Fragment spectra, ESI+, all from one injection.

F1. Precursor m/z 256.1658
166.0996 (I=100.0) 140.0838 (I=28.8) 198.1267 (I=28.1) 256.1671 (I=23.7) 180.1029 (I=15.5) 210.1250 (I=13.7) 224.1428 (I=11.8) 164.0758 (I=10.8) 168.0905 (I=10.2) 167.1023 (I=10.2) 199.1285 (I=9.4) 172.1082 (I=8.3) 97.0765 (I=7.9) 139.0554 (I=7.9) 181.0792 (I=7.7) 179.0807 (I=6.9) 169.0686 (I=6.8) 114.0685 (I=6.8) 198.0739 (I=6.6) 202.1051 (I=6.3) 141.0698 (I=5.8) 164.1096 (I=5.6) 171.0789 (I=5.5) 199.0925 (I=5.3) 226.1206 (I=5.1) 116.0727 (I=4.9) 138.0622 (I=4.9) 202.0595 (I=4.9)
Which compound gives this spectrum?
Mass differences fit C2H6O to 210.1250. By mass alone: 97.0765 C5H9N2+. Formula candidates: C12H22N3O3+, score 0.19. Elutes at 219 s.

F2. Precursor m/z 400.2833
400.2831 (I=100.0) [precursor] 382.2714 (I=11.5) [C25H36NO2+ loss of H2O] 311.2000 (I=5.9) [C21H27O2+ loss of C4H11NO] 210.1402 (I=4.9) 150.1294 (I=4.7) [C10H16N+] 183.1205 (I=3.8) 383.2713 (I=3.5) 149.1204 (I=3.1) 233.1507 (I=3.0) 215.1449 (I=2.7) [C15H19O+] 197.1337 (I=2.6) [C15H17+] 186.1275 (I=2.5) [C13H16N+] 266.1935 (I=2.3) [C19H24N+] 281.2112 (I=2.2) [C17H29O3+] 155.0878 (I=2.1) 173.1309 (I=1.9) 312.2045 (I=1.7) 145.1024 (I=1.7) [C11H13+] 187.1456 (I=1.6) 110.1020 (I=1.6) 169.1030 (I=1.6) [C13H13+] 211.1501 (I=1.4) [C16H19+] 311.1490 (I=1.4) 209.1288 (I=1.3) 148.1131 (I=1.2) [C10H14N+] 275.1798 (I=1.2) 224.1523 (I=1.2) 237.1662 (I=1.2) [C18H21+]
What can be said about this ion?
Ion formula probably C25H38NO3+. Elutes at 247 s.
Candidates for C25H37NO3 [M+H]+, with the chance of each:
CC12CCC3C(C(=O)C(CO)C4CC(C=CC5CNC5)CCC43C)C1CCC2=O (0.15)
CC12CCC3C(C(=O)C(CO)C4CC(=CCC5CNC5)CCC43C)C1CCC2=O (0.15)
CC12CCC3C(C(=O)C(CO)C4CC(=CCC5CCN5)CCC43C)C1CCC2=O (0.12)
not listed (0.58)

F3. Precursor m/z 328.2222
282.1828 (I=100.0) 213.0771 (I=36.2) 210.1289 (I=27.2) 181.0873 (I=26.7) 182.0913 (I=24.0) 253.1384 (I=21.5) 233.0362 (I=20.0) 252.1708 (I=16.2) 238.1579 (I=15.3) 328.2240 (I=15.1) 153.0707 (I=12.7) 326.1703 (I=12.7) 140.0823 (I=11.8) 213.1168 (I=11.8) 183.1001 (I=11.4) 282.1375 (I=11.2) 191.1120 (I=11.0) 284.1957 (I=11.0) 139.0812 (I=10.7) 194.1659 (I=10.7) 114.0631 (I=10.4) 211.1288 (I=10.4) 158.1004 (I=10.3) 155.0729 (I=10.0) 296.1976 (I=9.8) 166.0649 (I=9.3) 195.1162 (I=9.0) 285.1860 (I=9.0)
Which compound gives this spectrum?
Ion formula probably C19H31NNaO2+. This ion alone may not settle the call. Elutes at 248 s.

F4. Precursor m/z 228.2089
196.1809 (I=100.0) [C11H22N3+ loss of CH4O] 153.1418 (I=42.3) 114.1312 (I=22.8) 228.2071 (I=10.3) [precursor] 129.0683 (I=8.2) 197.1871 (I=7.7) 127.0180 (I=6.2) 154.1333 (I=6.1) [C8H16N3+ loss of C4H10O] 140.1469 (I=5.1) 122.0918 (I=4.4) 197.1565 (I=4.4) 115.1310 (I=4.3) 226.1491 (I=4.3) 139.1241 (I=4.2) [C8H15N2+ loss of C4H11NO] 130.0478 (I=4.1) 226.0860 (I=4.0) 213.1047 (I=3.7) 153.0787 (I=3.7) 97.0730 (I=3.5) 198.0986 (I=3.5) 183.1370 (I=3.4) 99.0607 (I=3.4) 177.1489 (I=3.3) 184.1315 (I=3.3) 200.1125 (I=3.3) 98.1085 (I=3.3) 180.1519 (I=3.3) 162.1406 (I=3.3)
Identity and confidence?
Likely formula C12H25N3O ([M+H]+, ion C12H26N3O+). A better scan would help confirm this. Elutes at 252 s.
Candidates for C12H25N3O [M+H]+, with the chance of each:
CN=C(NCCOC)N1CC(C)CC(C)C1 (0.36)
not listed (0.64)

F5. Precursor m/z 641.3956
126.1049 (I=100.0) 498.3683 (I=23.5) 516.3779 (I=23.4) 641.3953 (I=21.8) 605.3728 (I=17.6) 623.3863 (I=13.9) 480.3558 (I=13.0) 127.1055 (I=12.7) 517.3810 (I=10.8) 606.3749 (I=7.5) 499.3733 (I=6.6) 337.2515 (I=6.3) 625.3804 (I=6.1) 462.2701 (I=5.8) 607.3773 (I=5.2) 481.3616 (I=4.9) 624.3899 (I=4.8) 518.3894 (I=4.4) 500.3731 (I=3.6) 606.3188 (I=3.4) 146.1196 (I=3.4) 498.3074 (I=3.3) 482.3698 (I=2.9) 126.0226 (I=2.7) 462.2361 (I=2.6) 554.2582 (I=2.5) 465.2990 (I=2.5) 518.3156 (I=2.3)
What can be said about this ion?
Mass differences fit H2O to 623.3863. Formula candidates: C41H51F2N2O2+, score 0.75; C40H53N2O5+, score 0.24. The first would be C41H50F2N2O2 as [M+H]+. Assuming C41H51F2N2O2+: fragments: 623.3863 C41H49F2N2O+, 605.3728 C41H47F2N2+. Elutes at 254 s.

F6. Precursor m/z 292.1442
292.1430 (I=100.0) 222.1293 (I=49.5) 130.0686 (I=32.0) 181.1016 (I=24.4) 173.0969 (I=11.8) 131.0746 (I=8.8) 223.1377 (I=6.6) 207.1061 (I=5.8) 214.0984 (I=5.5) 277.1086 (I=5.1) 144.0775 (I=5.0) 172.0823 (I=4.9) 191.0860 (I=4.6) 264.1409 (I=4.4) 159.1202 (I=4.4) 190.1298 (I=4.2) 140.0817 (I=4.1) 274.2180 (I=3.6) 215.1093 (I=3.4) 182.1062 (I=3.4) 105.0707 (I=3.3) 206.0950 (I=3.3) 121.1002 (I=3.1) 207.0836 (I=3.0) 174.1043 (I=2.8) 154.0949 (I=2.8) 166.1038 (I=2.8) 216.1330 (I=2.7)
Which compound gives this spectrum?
Mass differences fit C6H6 to 214.0984. By mass alone: 105.0707 C8H9+. Elutes at 258 s.

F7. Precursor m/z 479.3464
337.2524 (I=100.0) 408.2870 (I=99.8) 319.2401 (I=51.8) 293.2249 (I=46.1) [C17H29N2O2+] 425.3154 (I=44.0) [C27H41N2O2+ loss of 3 H2O] 128.0731 (I=42.6) 159.1181 (I=41.9) [C12H15+] 211.1508 (I=33.7) [C16H19+] 213.1634 (I=32.0) [C16H21+] 126.0243 (I=31.0) 227.1453 (I=29.6) [C16H19O+] 426.3013 (I=27.4) [C27H40NO3+ loss of 2 H2O + NH3] 409.2953 (I=27.1) [C24H41O5+ loss of C3H6N2] 295.2429 (I=26.4) 209.1346 (I=24.7) [C16H17+] 225.1673 (I=21.4) 338.2563 (I=20.8) 443.3289 (I=20.3) [C27H43N2O3+ loss of 2 H2O] 311.2361 (I=19.1) [C17H31N2O3+] 145.1018 (I=18.8) [C11H13+] 208.0652 (I=18.7) 462.2533 (I=17.6) 197.1365 (I=17.3) 355.2671 (I=17.2) [C24H35O2+] 199.1525 (I=16.6) 237.1645 (I=16.1) [C18H21+] 189.1671 (I=15.5) 215.1780 (I=14.7)
Annotation?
Ion formula probably C27H47N2O5+. Elutes at 264 s.
Candidates, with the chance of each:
COC(=O)CCC(C)C1CCC2C3C(O)CC4CC(NC(=O)CN)CCC4(C)C3CC(O)C12C as [M+H]+ (0.07)
CC(CCC(=O)NCCC(N)=O)C1CCC2C3C(O)CC4CC(O)CCC4(C)C3CC(O)C12C as [M+H]+ (in silico) (0.06)
CC(CCC(=O)OCCC#N)C1CCC2C3C(O)CC4CC(O)CCC4(C)C3CC(O)C12C as [M+NH4]+ (0.06)
CC(C#N)OC(=O)CCC(C)C1CCC2C3C(O)CC4CC(O)CCC4(C)C3CC(O)C12C as [M+NH4]+ (0.04)
not listed (0.77)

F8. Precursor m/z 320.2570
320.2561 (I=100.0) [precursor] 274.2148 (I=44.8) [C18H28NO+ loss of C2H6O] 292.2268 (I=30.5) [C18H30NO2+ loss of C2H4] 275.2260 (I=11.6) 246.2205 (I=9.1) [C17H28N+ loss of C3H6O2] 318.2357 (I=5.8) 274.1512 (I=5.6) 293.2312 (I=5.4) 318.2117 (I=3.9) 131.0897 (I=3.8) 229.1051 (I=3.4) 300.2267 (I=3.4) 227.1848 (I=3.2) 247.2166 (I=3.2) 276.2470 (I=3.2) 277.2307 (I=3.2) 289.1302 (I=3.0) 318.2958 (I=3.0) 148.0871 (I=2.9) 215.0895 (I=2.9) 256.2504 (I=2.9) 276.2258 (I=2.8) 302.2553 (I=2.8) 292.1309 (I=2.8) 318.1734 (I=2.8) 186.1346 (I=2.7) 246.1642 (I=2.7) 105.0701 (I=2.7) [C8H9+]
Which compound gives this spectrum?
Likely formula C20H33NO2 ([M+H]+, ion C20H34NO2+). Elutes at 287 s.
Candidates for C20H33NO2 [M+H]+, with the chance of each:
ethyl 4-(undecylamino)benzoate, CCCCCCCCCCCNc1ccc(C(=O)OCC)cc1 (0.23)
not listed (0.77)

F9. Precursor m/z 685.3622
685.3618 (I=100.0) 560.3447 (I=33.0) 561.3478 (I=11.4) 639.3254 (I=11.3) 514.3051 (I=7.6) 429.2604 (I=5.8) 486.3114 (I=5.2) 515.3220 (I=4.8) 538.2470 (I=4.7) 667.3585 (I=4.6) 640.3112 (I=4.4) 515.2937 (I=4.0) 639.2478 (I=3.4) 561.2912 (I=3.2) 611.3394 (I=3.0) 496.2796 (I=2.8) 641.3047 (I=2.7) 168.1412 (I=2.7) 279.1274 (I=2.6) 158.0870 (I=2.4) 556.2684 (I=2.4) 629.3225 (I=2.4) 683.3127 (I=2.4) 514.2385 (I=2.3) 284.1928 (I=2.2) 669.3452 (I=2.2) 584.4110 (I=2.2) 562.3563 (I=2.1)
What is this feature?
Mass differences fit H2O to 667.3585, C2H7N to 640.3112, C2H6O to 639.3254. Elutes at 289 s.

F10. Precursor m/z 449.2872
353.2465 (I=100.0) [C24H33O2+ loss of C2H8O4] 243.1423 (I=55.1) 307.2439 (I=46.6) [C23H31+] 159.1201 (I=44.2) 199.1479 (I=42.6) [C15H19+] 213.1623 (I=42.1) [C16H21+] 371.2541 (I=40.5) 197.1319 (I=33.5) [C15H17+] 211.1497 (I=32.8) [C16H19+] 147.1217 (I=28.8) 244.1398 (I=28.8) 372.2603 (I=25.8) 227.1453 (I=24.6) [C16H19O+] 157.1027 (I=24.5) [C12H13+] 185.1372 (I=24.5) 171.1196 (I=24.3) 354.2448 (I=22.8) 335.2354 (I=22.7) [C24H31O+] 225.1274 (I=22.5) [C16H17O+] 187.1472 (I=21.8) [C14H19+] 209.1378 (I=19.3) [C9H21O5+] 245.1544 (I=19.3) [C16H21O2+] 317.2212 (I=18.5) 119.0884 (I=18.3) 145.1022 (I=17.4) [C11H13+] 281.2031 (I=16.6) 259.1631 (I=16.2) 297.1701 (I=16.1) [C16H25O5+]
Identity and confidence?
Ion formula probably C26H41O6+. Elutes at 290 s.
Candidates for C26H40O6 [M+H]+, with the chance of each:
CC(=O)OC1CC2CC(O)CCC2(C)C2CC(=O)C3(C)C(C(C)CCC(=O)O)CCC3C12 (0.21)
COC(=O)CCC(C)C1CCC2C3C(O)CC4CC(OC=O)CCC4(C)C3CC(=O)C12C (0.05)
CC(=O)OC1CCC2(C)C(C1)CC(O)C1C2CC(=O)C2(C)C(C(C)CCC(=O)O)CCC12 (in silico) (0.04)
not listed (0.70)

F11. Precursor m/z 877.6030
385.2710 (I=100.0) [C25H37O3+] 367.2611 (I=69.2) [C25H35O2+] 403.2834 (I=33.2) [C25H39O4+] 386.2767 (I=29.0) 368.2657 (I=23.6) 421.2912 (I=18.4) [C32H37+] 439.3055 (I=15.2) 355.2594 (I=13.5) 373.2742 (I=11.9) [C24H37O3+] 404.2819 (I=11.2) 335.2350 (I=9.3) [C24H31O+] 255.2117 (I=8.3) [C19H27+] 353.2450 (I=7.2) [C24H33O2+] 371.2565 (I=5.7) [C24H35O3+] 461.2806 (I=5.6) 253.1956 (I=5.0) [C19H25+] 387.2792 (I=4.1) 356.2579 (I=4.0) 422.2892 (I=3.9) 259.1695 (I=3.9) 285.1855 (I=3.3) 440.3057 (I=3.3) 389.2704 (I=3.1) 374.2716 (I=3.0) 431.2757 (I=2.9) 443.2830 (I=2.6) 273.2177 (I=2.6) 257.1490 (I=2.5)
Which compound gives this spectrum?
Ion formula probably C50H85O12+. This ion alone may not settle the call. Elutes at 303 s.

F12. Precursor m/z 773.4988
369.2406 (I=100.0) [C24H33O3+] 387.2509 (I=82.9) [C24H35O4+] 311.1981 (I=19.5) 351.2344 (I=16.0) [C24H31O2+] 370.2441 (I=14.2) 388.2575 (I=12.0) 385.2351 (I=10.4) [C24H33O4+] 355.2570 (I=6.6) 381.2306 (I=5.7) [C21H33O6+] 155.0884 (I=5.5) 379.2401 (I=5.4) [C29H31+] 369.1499 (I=5.2) [C25H21O3+] 371.2419 (I=5.0) 293.1906 (I=4.6) [C21H25O+] 381.2098 (I=4.6) [C24H29O4+] 333.2316 (I=4.6) [C17H33O6+] 382.1969 (I=4.2) 381.2621 (I=4.2) 461.2899 (I=3.8) 383.2087 (I=3.7) 312.2009 (I=3.5) 383.1869 (I=3.5) 389.2628 (I=3.2) 421.2656 (I=3.2) 259.1628 (I=3.2) 379.2001 (I=3.2) 771.4266 (I=3.1) 431.2771 (I=3.1)
Best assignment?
Ion formula probably C48H69O8+. Elutes at 308 s.

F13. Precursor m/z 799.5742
355.2618 (I=100.0) [C24H35O2+] 413.2653 (I=62.6) 373.2729 (I=59.2) [C24H37O3+] 356.2876 (I=51.6) 411.2502 (I=47.5) [C26H35O4+] 374.2784 (I=18.4) 357.2965 (I=15.0) 414.2717 (I=12.5) 388.2593 (I=12.1) 387.2509 (I=11.9) [C24H35O4+] 412.2496 (I=10.6) 369.2440 (I=8.9) [C24H33O3+] 389.2690 (I=7.8) [C24H37O4+] 392.3192 (I=7.4) 370.2491 (I=7.4) 337.2478 (I=7.3) 339.2686 (I=6.9) [C24H35O+] 409.2372 (I=5.9) [C26H33O4+] 411.1863 (I=4.7) 407.2461 (I=4.4) [C23H35O6+] 371.2621 (I=4.3) [C24H35O3+] 374.2024 (I=3.8) 245.1590 (I=3.7) 353.2498 (I=3.6) 213.1690 (I=3.5) 319.2378 (I=3.2) 415.2941 (I=3.1) 375.3044 (I=3.1)
What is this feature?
Ion formula probably C48H79O9+. This ion alone may not settle the call. Elutes at 309 s.

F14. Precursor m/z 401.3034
157.1044 (I=100.0) 211.1483 (I=85.1) [C16H19+] 383.2950 (I=83.4) [C26H39O2+ loss of H2O] 159.1196 (I=70.7) 213.1628 (I=67.8) [C16H21+] 145.1033 (I=66.5) [C11H13+] 147.1196 (I=60.5) 185.1335 (I=57.9) [C14H17+] 183.1185 (I=55.1) [C14H15+] 133.1038 (I=49.3) 227.1451 (I=48.0) [C16H19O+] 199.1465 (I=45.9) 197.1298 (I=43.6) 173.1326 (I=40.6) [C13H17+] 384.2958 (I=38.5) 119.0886 (I=38.1) 187.1461 (I=37.5) 337.2531 (I=37.1) [C24H33O+ loss of C2H8O2] 209.1322 (I=35.9) [C16H17+] 381.2769 (I=33.0) 135.1188 (I=32.5) [C10H15+] 161.1368 (I=32.1) 107.0876 (I=31.3) 105.0740 (I=30.8) 225.1662 (I=30.7) [C17H21+] 171.1189 (I=30.3) [C13H15+] 227.1767 (I=30.3) 131.0900 (I=29.0)
What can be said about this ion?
Ion formula C26H41O3+; adduct and structure open. Elutes at 311 s.

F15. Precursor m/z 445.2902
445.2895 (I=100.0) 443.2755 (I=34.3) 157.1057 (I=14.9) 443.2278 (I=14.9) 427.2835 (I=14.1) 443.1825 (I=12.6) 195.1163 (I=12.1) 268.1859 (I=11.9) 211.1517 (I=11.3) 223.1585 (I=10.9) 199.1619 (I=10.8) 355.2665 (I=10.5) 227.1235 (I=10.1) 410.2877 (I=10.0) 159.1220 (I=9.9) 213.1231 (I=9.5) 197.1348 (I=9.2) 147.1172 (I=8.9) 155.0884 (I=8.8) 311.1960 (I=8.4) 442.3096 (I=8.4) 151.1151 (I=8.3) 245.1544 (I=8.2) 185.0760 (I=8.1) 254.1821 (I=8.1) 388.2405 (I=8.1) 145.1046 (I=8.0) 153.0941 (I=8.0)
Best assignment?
Mass differences fit H2O to 427.2835. Elutes at 313 s.

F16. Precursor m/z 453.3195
381.2780 (I=100.0) [C26H37O2+ loss of H8O4] 399.2873 (I=30.5) [C26H39O3+ loss of 3 H2O] 335.2385 (I=28.0) [C24H31O+] 382.2812 (I=26.0) 253.1958 (I=25.4) 369.2798 (I=24.9) [C25H37O2+ loss of CH8O4] 159.1196 (I=22.5) 199.1489 (I=21.3) [C15H19+] 255.2112 (I=18.1) 145.1048 (I=17.4) 227.1449 (I=16.8) [C16H19O+] 183.1185 (I=16.0) [C14H15+] 211.1512 (I=15.6) 107.0900 (I=14.8) 225.1639 (I=14.6) [C17H21+] 173.0990 (I=14.2) 185.1337 (I=14.0) [C14H17+] 213.1649 (I=13.7) [C16H21+] 157.1035 (I=13.4) 271.1648 (I=13.3) 197.1307 (I=12.8) 225.1302 (I=12.6) [C16H17O+] 147.1198 (I=11.9) 293.2233 (I=11.8) 400.2905 (I=10.7) 353.2501 (I=10.6) [C24H33O2+] 287.1964 (I=10.4) 135.0817 (I=10.3) [C9H11O+]
What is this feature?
Ion formula probably C26H45O6+. Elutes at 319 s.

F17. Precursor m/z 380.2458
320.2238 (I=100.0) [C19H30NO3+ loss of C2H4O2] 321.2277 (I=24.4) 126.0241 (I=11.1) 138.0248 (I=10.2) 322.2248 (I=6.0) 108.0140 (I=5.4) 184.0738 (I=2.1) 157.1022 (I=2.1)
Best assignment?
Ion formula probably C21H34NO5+. A better scan would help confirm this. Elutes at 322 s.

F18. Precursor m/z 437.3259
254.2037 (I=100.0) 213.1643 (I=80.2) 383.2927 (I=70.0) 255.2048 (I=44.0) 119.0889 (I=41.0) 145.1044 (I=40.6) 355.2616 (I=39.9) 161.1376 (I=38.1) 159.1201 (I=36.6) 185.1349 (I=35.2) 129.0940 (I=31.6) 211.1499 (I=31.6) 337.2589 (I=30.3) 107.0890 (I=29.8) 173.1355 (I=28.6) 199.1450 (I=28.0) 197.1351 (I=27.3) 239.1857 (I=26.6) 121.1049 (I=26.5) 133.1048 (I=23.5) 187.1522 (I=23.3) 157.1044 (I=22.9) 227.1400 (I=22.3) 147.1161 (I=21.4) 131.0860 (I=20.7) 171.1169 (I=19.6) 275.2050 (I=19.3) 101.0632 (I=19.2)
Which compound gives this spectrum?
Ion formula probably C26H45O5+. Some main peaks are unassigned, so the spectrum may be mixed. Elutes at 328 s.

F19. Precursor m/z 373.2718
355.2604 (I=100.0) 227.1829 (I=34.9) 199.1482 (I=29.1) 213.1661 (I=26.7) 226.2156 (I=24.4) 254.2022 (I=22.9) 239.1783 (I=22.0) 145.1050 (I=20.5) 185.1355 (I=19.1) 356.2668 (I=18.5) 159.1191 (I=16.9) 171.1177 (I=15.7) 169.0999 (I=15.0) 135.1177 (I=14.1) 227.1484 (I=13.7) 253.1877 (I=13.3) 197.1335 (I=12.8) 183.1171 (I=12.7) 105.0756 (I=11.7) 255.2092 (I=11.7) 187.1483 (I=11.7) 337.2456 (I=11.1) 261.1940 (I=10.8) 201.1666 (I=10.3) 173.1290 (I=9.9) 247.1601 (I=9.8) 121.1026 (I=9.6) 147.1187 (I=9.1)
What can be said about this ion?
Ion formula C24H37O3+; adduct and structure open. Elutes at 330 s.

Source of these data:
Source given for the study: animalia
Acquired on: maXis
Preparation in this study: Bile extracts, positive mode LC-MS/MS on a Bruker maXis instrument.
Material: bile
Method: positive mode LC-MS/MS, maXis
Title: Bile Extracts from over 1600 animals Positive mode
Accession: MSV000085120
